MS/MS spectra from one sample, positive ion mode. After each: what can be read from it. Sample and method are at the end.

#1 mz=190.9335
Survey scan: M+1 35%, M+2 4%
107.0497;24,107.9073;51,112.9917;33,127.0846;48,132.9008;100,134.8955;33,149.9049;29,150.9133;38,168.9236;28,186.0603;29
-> Reads as inorganic or metal-containing ion. This scan alone may not settle the call. Confidence 0.78. RT = 14.2 min CE 15.

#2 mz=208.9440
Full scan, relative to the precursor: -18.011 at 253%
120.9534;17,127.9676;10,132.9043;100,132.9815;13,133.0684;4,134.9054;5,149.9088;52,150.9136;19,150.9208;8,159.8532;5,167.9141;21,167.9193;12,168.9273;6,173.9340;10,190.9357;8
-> Reads as inorganic or metal-containing ion. Confidence 0.80. RT = 14.2 min CE 15.

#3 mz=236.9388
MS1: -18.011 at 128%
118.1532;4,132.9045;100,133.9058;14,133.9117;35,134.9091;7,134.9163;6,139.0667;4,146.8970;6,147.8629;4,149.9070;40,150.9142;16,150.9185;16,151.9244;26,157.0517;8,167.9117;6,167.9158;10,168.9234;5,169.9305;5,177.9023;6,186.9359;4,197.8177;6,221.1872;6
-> Reads as inorganic or metal-containing ion. Confidence 0.80. RT = 14.2 min CE 15.

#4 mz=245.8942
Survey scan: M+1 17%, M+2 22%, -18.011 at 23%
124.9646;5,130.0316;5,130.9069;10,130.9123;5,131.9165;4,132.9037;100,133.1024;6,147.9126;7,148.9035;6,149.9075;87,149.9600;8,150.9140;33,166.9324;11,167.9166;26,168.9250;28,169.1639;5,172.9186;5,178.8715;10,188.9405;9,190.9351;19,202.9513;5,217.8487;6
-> Reads as inorganic or metal-containing ion. Confidence 0.80. RT = 14.4 min CE 15.

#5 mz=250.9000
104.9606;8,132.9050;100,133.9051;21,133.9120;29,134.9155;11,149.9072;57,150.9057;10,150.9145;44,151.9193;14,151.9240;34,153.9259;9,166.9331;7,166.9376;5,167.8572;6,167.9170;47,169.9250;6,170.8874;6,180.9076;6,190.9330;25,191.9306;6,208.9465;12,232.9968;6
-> Reads as inorganic or metal-containing ion. Confidence 0.80. RT = 14.6 min CE 15.

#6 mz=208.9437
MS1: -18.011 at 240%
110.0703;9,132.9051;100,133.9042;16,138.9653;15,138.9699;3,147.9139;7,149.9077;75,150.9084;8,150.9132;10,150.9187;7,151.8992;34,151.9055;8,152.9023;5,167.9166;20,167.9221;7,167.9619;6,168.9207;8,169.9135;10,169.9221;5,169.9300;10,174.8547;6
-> Reads as inorganic or metal-containing ion. Confidence 0.80. RT = 14.9 min CE 15.

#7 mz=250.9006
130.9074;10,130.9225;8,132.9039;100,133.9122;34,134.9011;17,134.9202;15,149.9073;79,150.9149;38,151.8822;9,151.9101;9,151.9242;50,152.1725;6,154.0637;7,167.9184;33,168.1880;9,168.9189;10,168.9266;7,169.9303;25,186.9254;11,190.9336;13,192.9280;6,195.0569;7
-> Reads as inorganic or metal-containing ion. Confidence 0.80. RT = 14.9 min CE 15.

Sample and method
Acquired on: Waters SYNAPT G2-S
